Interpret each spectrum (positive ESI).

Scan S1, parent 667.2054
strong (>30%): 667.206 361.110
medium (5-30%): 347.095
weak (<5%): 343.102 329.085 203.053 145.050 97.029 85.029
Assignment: Candidate ion formulas, none certain: C25H40NaO19+ (score 0.68, explains 85%). Top candidate: [M+Na]+ of C25H40O19. Under C25H40NaO19+: main product ions: 361.110 C13H22NaO10+, 347.095 C12H20NaO10+, 343.102 C13H20NaO9+, 329.085 C12H18NaO9+, 203.053 C6H12NaO6+, 145.050 C6H9O4+, 97.029 C5H5O2+, 85.029 C4H5O2+. Retention 3.5 min.

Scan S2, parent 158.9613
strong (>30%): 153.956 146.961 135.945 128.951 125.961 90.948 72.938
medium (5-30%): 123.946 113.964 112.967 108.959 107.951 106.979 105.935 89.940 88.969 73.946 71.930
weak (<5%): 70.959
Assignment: Reads as inorganic or metal-containing ion. Estimated probability 0.80. Retention 3.5 min.

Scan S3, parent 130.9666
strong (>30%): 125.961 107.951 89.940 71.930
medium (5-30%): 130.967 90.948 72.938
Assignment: Reads as inorganic or metal-containing ion. Estimated probability 0.80. Retention 3.5 min.

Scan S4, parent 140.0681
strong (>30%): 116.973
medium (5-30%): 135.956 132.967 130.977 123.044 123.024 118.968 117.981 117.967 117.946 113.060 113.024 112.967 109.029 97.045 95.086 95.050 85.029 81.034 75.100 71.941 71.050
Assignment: Low-mass fragments fit 71.050 C4H7O+. Retention 3.5 min.

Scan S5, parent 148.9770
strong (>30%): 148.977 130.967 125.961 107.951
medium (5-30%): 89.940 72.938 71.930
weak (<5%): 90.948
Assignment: Reads as inorganic or metal-containing ion. Estimated probability 0.80. Retention 3.5 min.

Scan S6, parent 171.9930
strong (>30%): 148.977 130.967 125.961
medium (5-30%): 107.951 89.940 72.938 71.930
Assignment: Reads as inorganic or metal-containing ion. Estimated probability 0.80. Retention 3.6 min.

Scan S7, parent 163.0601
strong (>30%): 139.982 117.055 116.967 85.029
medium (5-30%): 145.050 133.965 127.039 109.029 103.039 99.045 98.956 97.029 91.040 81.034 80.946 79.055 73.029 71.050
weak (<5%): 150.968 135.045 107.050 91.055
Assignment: Ion formula C6H11O5+; adduct and structure open. Estimated probability 0.98. Retention 3.6 min.
Peaks:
  71.050 C4H7O+ (loss of C2H4O4)
  73.029 C3H5O2+ (loss of C3H6O3)
  81.034 C5H5O+ (loss of CH6O4)
  85.029 C4H5O2+ (loss of C2H6O3)
  91.040 C3H7O3+ (loss of C3H4O2)
  97.029 C5H5O2+ (loss of CH6O3)
  99.045 C5H7O2+ (loss of CH2O2 + H2O)
  103.039 C4H7O3+ (loss of C2H4O2)
  109.029 C6H5O2+ (loss of 3 H2O)
  117.055 C5H9O3+ (loss of CH2O2)
  127.039 C6H7O3+ (loss of 2 H2O)
  145.050 C6H9O4+ (loss of H2O)

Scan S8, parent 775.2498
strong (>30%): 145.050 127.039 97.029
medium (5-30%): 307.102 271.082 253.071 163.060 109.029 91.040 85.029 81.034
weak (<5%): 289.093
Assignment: Best ion formula, uncertain: C30H47O23+. Estimated probability 0.64. Retention 3.6 min.
Peaks:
  81.034 C5H5O+
  85.029 C4H5O2+
  91.040 C3H7O3+
  97.029 C5H5O2+
  109.029 C6H5O2+
  127.039 C6H7O3+
  145.050 C6H9O4+
  253.071 C12H13O6+
  271.082 C12H15O7+
  289.093 C12H17O8+
Ranked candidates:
  0.18 OCC1OC(OC2C3COC2C(O)C(OC2C(O)C(CO)OC(OC4C5COC4C(O)C(O)O5)C2O)O3)C(O)C(OC2OC3COC(C3O)C2O)C1O as [M+H]+
  0.05 OCC1OC(OC2C3COC2C(O)C(OC2C(O)C(CO)OC(OC4C5COC4C(O)C(OC4C(O)C(O)OC(CO)C4O)O5)C2O)O3)C(O)C(O)C1O as [M+H-H2O]+
  0.77 other

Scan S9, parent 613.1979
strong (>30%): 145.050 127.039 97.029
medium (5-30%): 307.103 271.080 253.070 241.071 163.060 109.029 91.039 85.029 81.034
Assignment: Best ion formula, uncertain: C24H37O18+. Estimated probability 0.83. Retention 3.6 min.
Peaks:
  81.034 C5H5O+
  85.029 C4H5O2+
  91.039 C3H7O3+
  97.029 C5H5O2+
  109.029 C6H5O2+
  127.039 C6H7O3+
  145.050 C6H9O4+
  163.060 C6H11O5+
  241.071 C11H13O6+
  307.103 C12H19O9+

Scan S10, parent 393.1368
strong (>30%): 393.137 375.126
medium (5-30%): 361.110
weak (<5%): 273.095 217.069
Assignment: C14H26NaO11+; most likely C14H26O11 as [M+Na]+. No structure assigned. Likely class: Organooxygen compounds. Estimated probability 0.89. Retention 3.6 min.
Peaks:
  217.069 C7H14NaO6+ (loss of C7H12O5)
  273.095 C10H18NaO7+ (loss of C4H8O4)
  375.126 C14H24NaO10+ (loss of H2O)
  393.137 precursor

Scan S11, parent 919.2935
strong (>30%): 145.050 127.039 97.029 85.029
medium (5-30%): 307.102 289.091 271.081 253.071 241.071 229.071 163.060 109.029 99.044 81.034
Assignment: Best ion formula, uncertain: C36H55O27+. Estimated probability 0.65. Retention 3.6 min.
Peaks:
  81.034 C5H5O+
  85.029 C4H5O2+
  97.029 C5H5O2+
  99.044 C5H7O2+
  109.029 C6H5O2+
  127.039 C6H7O3+
  145.050 C6H9O4+
  163.060 C6H11O5+
  229.071 C10H13O6+
  241.071 C11H13O6+
  253.071 C12H13O6+
  271.081 C12H15O7+
  307.102 C12H19O9+

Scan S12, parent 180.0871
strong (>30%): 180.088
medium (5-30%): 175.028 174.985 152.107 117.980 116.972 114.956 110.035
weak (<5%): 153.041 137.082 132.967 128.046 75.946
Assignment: Best ion formula, uncertain: C6H14NO5+. This ion alone may not settle the call. Retention 3.6 min.

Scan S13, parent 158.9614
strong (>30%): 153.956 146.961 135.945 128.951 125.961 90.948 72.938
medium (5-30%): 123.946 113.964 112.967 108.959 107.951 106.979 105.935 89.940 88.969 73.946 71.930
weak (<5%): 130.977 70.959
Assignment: Reads as inorganic or metal-containing ion. Estimated probability 0.80. Retention 3.7 min.

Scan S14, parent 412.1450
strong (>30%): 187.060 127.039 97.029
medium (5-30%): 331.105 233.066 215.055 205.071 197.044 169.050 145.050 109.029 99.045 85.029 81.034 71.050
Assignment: C15H26NO12+; most likely C15H22O12 as [M+NH4]+. No structure assigned. Estimated probability 0.86. Retention 3.7 min.
Peaks:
  71.050 C4H7O+
  81.034 C5H5O+
  85.029 C4H5O2+
  97.029 C5H5O2+
  99.045 C5H7O2+
  109.029 C6H5O2+
  127.039 C6H7O3+
  145.050 C6H9O4+
  169.050 C8H9O4+
  187.060 C8H11O5+
  197.044 C9H9O5+
  205.071 C8H13O6+
  215.055 C9H11O6+ (loss of C6H15NO6)
  233.066 C9H13O7+ (loss of C6H13NO5)

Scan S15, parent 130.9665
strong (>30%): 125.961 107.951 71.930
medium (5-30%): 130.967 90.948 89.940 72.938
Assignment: Reads as inorganic or metal-containing ion. Estimated probability 0.80. Retention 3.7 min.

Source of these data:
Source given for the study: Streptomyces
Mass spectrometer: Q Exactive
Project: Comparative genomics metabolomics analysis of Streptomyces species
